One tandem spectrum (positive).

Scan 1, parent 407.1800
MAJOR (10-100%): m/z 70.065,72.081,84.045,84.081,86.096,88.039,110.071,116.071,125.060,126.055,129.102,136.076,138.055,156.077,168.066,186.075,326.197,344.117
Small ions: 116.071 C5H10NO2+, 88.039 C3H6NO2+, 86.096 C5H12N+, 84.081 C5H10N+, 84.045 C4H6NO+, 72.081 C4H10N+, 70.065 C4H8N+. Candidate ion formulas, none certain: C20H27N2O7+ (score 0.31, explains 95%). RT = 82 s

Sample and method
Organism: Mus musculus
Mass spectrometer: Q Exactive
Study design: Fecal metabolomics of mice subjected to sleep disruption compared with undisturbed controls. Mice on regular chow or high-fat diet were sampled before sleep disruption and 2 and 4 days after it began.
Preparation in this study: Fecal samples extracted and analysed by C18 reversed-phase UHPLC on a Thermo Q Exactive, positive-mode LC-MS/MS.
Latitude and longitude as deposited: 42.06 N, 87.67 W
Method: C18 RP UHPLC, Q Exactive, positive mode
Treatment: control (no sleep disruption)
Time: before sleep disruption
Strain: C57BL/6N
Medium: regular chow diet
Material: feces
Data set: ONR MouseStudy
